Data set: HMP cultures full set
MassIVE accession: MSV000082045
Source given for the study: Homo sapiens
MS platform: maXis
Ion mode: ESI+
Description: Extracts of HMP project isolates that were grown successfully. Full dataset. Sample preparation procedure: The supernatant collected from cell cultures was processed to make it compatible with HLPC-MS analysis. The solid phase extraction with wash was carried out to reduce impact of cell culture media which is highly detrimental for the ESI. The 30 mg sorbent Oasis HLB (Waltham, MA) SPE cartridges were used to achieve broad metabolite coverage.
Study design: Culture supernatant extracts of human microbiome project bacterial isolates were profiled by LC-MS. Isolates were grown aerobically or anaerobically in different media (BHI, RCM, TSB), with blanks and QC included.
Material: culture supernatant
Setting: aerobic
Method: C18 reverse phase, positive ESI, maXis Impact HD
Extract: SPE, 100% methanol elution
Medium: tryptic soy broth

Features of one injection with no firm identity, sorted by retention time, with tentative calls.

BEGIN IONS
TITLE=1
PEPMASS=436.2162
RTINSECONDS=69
436.216 100 precursor
433.699 3
419.193 2
392.194 4
391.198 9
320.156 2
308.157 14
289.155 2 C16H21N2O3+
276.166 2
244.133 6 C15H18NO2+
244.097 2
221.059 2 C15H9O2+
211.106 9
129.102 2 C6H13N2O+
END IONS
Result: Best ion formula, uncertain: C18H31N5NaO6+. Confidence 0.54.

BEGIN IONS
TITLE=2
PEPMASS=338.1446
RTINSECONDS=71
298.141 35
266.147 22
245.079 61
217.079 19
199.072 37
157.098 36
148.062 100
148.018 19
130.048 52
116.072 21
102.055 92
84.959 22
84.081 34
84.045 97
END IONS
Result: By mass alone: 102.055 C4H8NO2+, 84.081 C5H10N+, 84.045 C4H6NO+.

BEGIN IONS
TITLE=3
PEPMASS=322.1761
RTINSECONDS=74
322.180 4
317.096 3
272.158 4 C12H22N3O4+
247.142 22 C14H19N2O2+
224.114 5
223.108 56 C11H15N2O3+
220.156 6
219.180 8
219.148 65 C13H19N2O+
175.123 3
121.077 4
120.081 100 C8H10N+
103.055 2
100.076 3
END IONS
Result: Likely Val-Phe-Gly, CC(C)C(N)C(=O)NC(Cc1ccccc1)C(=O)NCC(=O)O or a close isomer (C16H23N3O4, [M+H]+). Class: Polypeptides. Confidence 0.77.
Possible structures for C16H23N3O4 [M+H]+ (probability): Val-Phe-Gly, CC(C)C(N)C(=O)NC(Cc1ccccc1)C(=O)NCC(=O)O: 0.77 | none of these: 0.23

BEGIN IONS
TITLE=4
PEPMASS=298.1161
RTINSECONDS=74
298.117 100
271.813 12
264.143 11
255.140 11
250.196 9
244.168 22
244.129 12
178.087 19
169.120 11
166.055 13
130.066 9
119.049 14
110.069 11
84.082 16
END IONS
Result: Composition C14H17N3NaO3+; not identified further. Another ion of the same compound would help confirm this.

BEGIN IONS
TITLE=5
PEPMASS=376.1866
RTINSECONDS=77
376.186 19 precursor
358.176 11 C19H24N3O4+
312.206 11
279.135 25 C14H19N2O4+
270.180 26
267.135 12
261.126 28 C17H15N3+•
233.126 100 C13H17N2O2+
229.151 14
205.121 21 C13H17O2+
171.111 38 C8H15N2O2+
136.074 28
129.102 28 C6H13N2O+
86.096 37 C5H12N+
END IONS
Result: Likely formula C19H25N3O5 ([M+H]+, ion C19H26N3O5+). Confidence 0.78.
Possible structures for C19H25N3O5 [M+H]+ (probability): Pro-Tyr-Pro, O=C(NC(Cc1ccc(O)cc1)C(=O)N1CCCC1C(=O)O)C1CCCN1: 0.18 | O=C(NC(Cc1cccc(O)c1)C(=O)N1CCCC1C(=O)O)C1CCCN1 (in silico): 0.04 | O=C(NC(Cc1ccccc1O)C(=O)N1CCCC1C(=O)O)C1CCCN1 (in silico): 0.03 | none of these: 0.75

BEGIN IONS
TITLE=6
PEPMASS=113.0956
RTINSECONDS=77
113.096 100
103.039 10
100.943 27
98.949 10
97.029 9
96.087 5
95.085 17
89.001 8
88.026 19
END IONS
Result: Best ion formula, uncertain: C7H13O+. May be an in-source fragment.

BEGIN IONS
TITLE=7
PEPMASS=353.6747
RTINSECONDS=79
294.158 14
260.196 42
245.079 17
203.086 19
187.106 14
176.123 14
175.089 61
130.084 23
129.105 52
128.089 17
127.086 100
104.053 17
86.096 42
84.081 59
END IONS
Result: By mass alone: 86.096 C5H12N+, 84.081 C5H10N+.

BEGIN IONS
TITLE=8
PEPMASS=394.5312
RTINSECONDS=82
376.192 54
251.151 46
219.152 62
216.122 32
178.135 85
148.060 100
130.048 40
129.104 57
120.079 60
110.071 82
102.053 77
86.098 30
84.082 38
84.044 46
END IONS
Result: By mass alone: 84.082 C5H10N+, 84.044 C4H6NO+.

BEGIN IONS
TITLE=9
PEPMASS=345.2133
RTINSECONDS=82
341.218 16
232.127 35 C9H18N3O4+
228.133 10 C10H18N3O3+
175.108 100 C7H15N2O3+
171.114 53
157.099 34
156.028 10
152.070 13 C8H10NO2+
147.101 13 C7H15O3+
136.078 10
129.121 11
129.101 49 C6H13N2O+
110.072 36
86.096 88 C5H12N+
END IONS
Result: Best ion formula, uncertain: C15H29N4O5+. A better scan would help confirm this. Confidence 0.81.

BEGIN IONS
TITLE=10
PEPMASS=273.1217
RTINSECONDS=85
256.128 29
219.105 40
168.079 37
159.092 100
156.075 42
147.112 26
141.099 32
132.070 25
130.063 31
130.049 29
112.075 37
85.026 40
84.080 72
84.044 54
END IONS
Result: By mass alone: 147.112 C6H15N2O2+, 130.049 C5H8NO3+, 84.080 C5H10N+, 84.044 C4H6NO+. Candidate ion formulas, none certain: C15H17N2O3+ (46% of fragment height).

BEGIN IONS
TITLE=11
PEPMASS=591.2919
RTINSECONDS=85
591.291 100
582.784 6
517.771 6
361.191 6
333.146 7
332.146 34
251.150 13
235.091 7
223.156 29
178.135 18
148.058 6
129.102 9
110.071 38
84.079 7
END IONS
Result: By mass alone: 84.079 C5H10N+.

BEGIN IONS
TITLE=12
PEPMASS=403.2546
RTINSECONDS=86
362.054 11
361.046 20
333.062 14
284.194 20 C14H26N3O3+
231.115 12
220.132 12 C13H18NO2+
219.133 67 C9H19N2O4+
201.124 22 C12H15N3+•
186.130 11
185.127 69 C9H17N2O2+
157.133 100 C8H17N2O+
137.089 9
110.077 10
86.096 55 C5H12N+
END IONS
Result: Best ion formula, uncertain: C18H35N4O6+. Confidence 0.60.

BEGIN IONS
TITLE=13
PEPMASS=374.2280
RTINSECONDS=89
279.132 14 C14H19N2O4+
261.143 36 C11H21N2O5+
228.114 13 C15H16O2+•
227.175 46 C12H23N2O2+
200.183 11
199.181 100 C11H23N2O+
181.096 11 C9H13N2O2+
160.097 11 C7H14NO3+
147.076 10 C5H11N2O3+
136.073 25
129.104 9
116.071 32 C5H10NO2+
86.096 91 C5H12N+
84.045 12 C4H6NO+
END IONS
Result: Likely formula C17H31N3O6 ([M+H]+, ion C17H32N3O6+). A better scan would help confirm this. Confidence 0.89.
Possible structures for C17H31N3O6 [M+H]+ (probability): Leu-Leu-Glu, CC(C)CC(N)C(=O)NC(CC(C)C)C(=O)NC(CCC(=O)O)C(=O)O: 0.08 | Leu-Ile-Glu, CCC(C)C(NC(=O)C(N)CC(C)C)C(=O)NC(CCC(=O)O)C(=O)O: 0.05 | Ile-Leu-Glu, CCC(C)C(N)C(=O)NC(CC(C)C)C(=O)NC(CCC(=O)O)C(=O)O: 0.04 | Ile-Ile-Glu, CCC(C)C(N)C(=O)NC(C(=O)NC(CCC(=O)O)C(=O)O)C(C)CC: 0.03 | none of these: 0.80

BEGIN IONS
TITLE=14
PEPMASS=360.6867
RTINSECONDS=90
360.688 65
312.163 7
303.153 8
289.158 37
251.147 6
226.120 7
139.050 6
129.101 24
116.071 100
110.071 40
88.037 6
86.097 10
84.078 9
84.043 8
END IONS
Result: By mass alone: 116.071 C5H10NO2+, 86.097 C5H12N+.

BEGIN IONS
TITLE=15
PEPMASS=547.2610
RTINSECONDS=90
547.263 100 precursor
530.232 17 C24H32N7O7+
513.191 4
436.234 7
332.144 6
268.141 9 C11H18N5O3+
251.114 6 C11H15N4O3+
244.140 5 C9H18N5O3+
240.140 4
223.121 5 C15H15N2+
181.096 5
133.063 4 C7H7N3+•
120.079 22
110.069 9
END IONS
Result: Likely formula C24H34N8O7 ([M+H]+, ion C24H35N8O7+). Class: Polypeptides. A better scan would help confirm this. Confidence 0.84.
Possible structures for C24H34N8O7 [M+H]+ (probability): N=C(N)NCCCC(NC(=O)C1CCC(=O)N1)C(=O)NC(Cc1ccccc1)C(=O)NC(CC(N)=O)C(=O)O (in silico): 0.14 | none of these: 0.86

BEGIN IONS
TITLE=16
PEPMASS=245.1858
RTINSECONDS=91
245.183 20 precursor
229.163 8
213.113 9
182.153 16 C11H20NO+
164.067 7
154.988 9
154.073 11
147.114 32 C6H15N2O2+
146.055 9
130.085 12 C6H12NO2+
129.103 38 C6H13N2O+
120.079 9
86.097 100 C5H12N+
84.079 16
END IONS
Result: Likely formula C12H24N2O3 ([M+H]+, ion C12H25N2O3+). Class: Carboxylic acids and derivatives. Confidence 0.81.

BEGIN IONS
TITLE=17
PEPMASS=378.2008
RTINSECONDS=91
373.206 9
296.135 7
281.142 9
279.130 17
263.137 25 C14H19N2O3+
235.145 100 C13H19N2O2+
233.121 7
197.128 8 C10H17N2O2+
169.135 11
136.076 89 C8H10NO+
120.079 8 C8H10N+
119.048 15
116.070 88 C5H10NO2+
84.957 8
END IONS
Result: [M+H]+ of C19H27N3O5; a weak lead is Val-Tyr-Pro, CC(C)C(N)C(=O)NC(Cc1ccc(O)cc1)C(=O)N1CCCC1C(=O)O or something close to it. Class: Carboxylic acids and derivatives. Confidence 0.51.
Possible structures for C19H27N3O5 [M+H]+ (probability): Val-Tyr-Pro, CC(C)C(N)C(=O)NC(Cc1ccc(O)cc1)C(=O)N1CCCC1C(=O)O: 0.34 | Tyr-Val-Pro, CC(C)C(NC(=O)C(N)Cc1ccc(O)cc1)C(=O)N1CCCC1C(=O)O: 0.09 | none of these: 0.57

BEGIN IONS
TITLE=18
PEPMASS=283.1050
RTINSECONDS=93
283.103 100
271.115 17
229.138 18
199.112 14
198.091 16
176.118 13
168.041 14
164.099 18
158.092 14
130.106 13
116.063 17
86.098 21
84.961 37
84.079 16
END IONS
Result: Composition C14H16N2NaO3+; not identified further. Another ion of the same compound would help confirm this.

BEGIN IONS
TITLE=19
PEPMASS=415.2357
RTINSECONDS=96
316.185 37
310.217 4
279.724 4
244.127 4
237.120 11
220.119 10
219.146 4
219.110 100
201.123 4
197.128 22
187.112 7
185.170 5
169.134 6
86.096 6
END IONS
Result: By mass alone: 169.134 C9H17N2O+, 86.096 C5H12N+.

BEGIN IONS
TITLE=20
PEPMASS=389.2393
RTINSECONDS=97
389.243 23
270.187 33
244.126 96
220.136 19
219.134 61 C9H19N2O4+
217.120 25
197.129 100 C10H17N2O2+
171.115 39
157.098 24
147.081 19 C10H11O+
129.102 50 C6H13N2O+
120.081 37 C8H10N+
86.095 76 C5H12N+
84.081 34 C5H10N+
END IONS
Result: Likely formula C17H32N4O6 ([M+H]+, ion C17H33N4O6+). Class: Polypeptides. A better scan would help confirm this. Confidence 0.92.

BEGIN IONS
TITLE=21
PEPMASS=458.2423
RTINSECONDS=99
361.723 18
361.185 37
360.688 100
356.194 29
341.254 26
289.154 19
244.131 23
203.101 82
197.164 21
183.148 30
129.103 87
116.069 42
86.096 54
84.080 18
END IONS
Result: By mass alone: 129.103 C6H13N2O+, 86.096 C5H12N+, 84.080 C5H10N+.

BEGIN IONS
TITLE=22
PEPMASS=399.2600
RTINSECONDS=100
381.188 3
380.703 3
357.181 7
296.196 3
237.125 4 C17H17O+
229.153 4 C11H21N2O3+
213.159 5 C11H21N2O2+
188.111 6
187.108 100 C8H15N2O3+
185.165 28 C10H21N2O+
98.097 3
86.097 18 C5H12N+
84.082 3
84.044 4 C4H6NO+
END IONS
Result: Likely formula C19H34N4O5 ([M+H]+, ion C19H35N4O5+). Class: Polypeptides. Confidence 0.78.
Possible structures for C19H34N4O5 [M+H]+ (probability): CCC(C)C(NC(=O)C(N)C(C)C)C(=O)N1CCCC1C(=O)NC(C)C(=O)O (in silico): 0.07 | CC(C)CC(N)C(=O)NC(C(=O)N1CCCC1C(=O)NC(C)C(=O)O)C(C)C (in silico): 0.05 | CCC(C)C(N)C(=O)NC(C(=O)N1CCCC1C(=O)NC(C)C(=O)O)C(C)C (in silico): 0.03 | CC(C)CC(NC(=O)C(N)C(C)C)C(=O)N1CCCC1C(=O)NC(C)C(=O)O (in silico): 0.03 | none of these: 0.82

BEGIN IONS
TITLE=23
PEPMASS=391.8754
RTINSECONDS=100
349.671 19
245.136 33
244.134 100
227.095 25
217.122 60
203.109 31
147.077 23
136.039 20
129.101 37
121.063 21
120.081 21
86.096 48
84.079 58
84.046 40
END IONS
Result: By mass alone: 120.081 C8H10N+, 86.096 C5H12N+.

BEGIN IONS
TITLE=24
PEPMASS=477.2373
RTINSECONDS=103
474.240 5
413.241 7
250.095 7
249.090 54
244.091 5
230.165 9 C14H20N3+
230.114 21 C9H16N3O4+
229.154 100 C11H21N2O3+
214.053 36 C9H12NO3S+
168.066 15
157.097 15 C7H13N2O2+
151.062 19 C6H7N4O+
150.055 18 C8H8NO2+
113.070 6 C5H9N2O+
END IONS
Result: Likely formula C20H36N4O7S ([M+H]+, ion C20H37N4O7S+). Confidence 0.70.

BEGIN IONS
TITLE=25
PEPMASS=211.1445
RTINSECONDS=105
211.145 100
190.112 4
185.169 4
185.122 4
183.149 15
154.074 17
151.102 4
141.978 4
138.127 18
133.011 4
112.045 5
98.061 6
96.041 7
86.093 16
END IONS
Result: Likely formula C11H18N2O2 ([M+H]+, ion C11H19N2O2+).

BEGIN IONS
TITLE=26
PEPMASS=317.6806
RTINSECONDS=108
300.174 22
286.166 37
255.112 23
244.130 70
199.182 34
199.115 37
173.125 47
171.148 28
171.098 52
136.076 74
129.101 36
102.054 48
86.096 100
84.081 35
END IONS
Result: By mass alone: 102.054 C4H8NO2+, 86.096 C5H12N+, 84.081 C5H10N+.

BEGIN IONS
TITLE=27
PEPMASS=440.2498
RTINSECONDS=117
327.167 6
309.145 10 C15H21N2O5+
301.091 6
264.136 6
230.157 10
229.154 100 C11H21N2O3+
213.108 10
212.103 38 C9H14N3O3+
211.143 10 C11H19N2O2+
184.108 9 C8H14N3O2+
183.149 6 C10H19N2O+
167.080 14 C8H11N2O2+
161.076 6
130.065 8 C9H8N+
END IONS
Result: Likely formula C20H33N5O6 ([M+H]+, ion C20H34N5O6+). A better scan would help confirm this. Confidence 0.82.

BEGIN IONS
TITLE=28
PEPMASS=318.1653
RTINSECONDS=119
286.164 86
244.168 54
199.112 56
181.098 26 C9H13N2O2+
148.060 52 C5H10NO4+
147.117 27 C11H15+
143.116 63
130.064 54 C9H8N+
129.098 37
125.071 40 C6H9N2O+
120.080 100 C8H10N+
86.097 72 C5H12N+
84.080 63 C5H10N+
84.042 36
END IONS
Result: Best ion formula, uncertain: C13H24N3O6+. May be an in-source fragment. Confidence 0.68.

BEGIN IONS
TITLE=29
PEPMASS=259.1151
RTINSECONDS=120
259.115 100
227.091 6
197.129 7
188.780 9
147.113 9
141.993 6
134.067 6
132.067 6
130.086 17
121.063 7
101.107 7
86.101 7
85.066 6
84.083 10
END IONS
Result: By mass alone: 101.107 C5H13N2+.
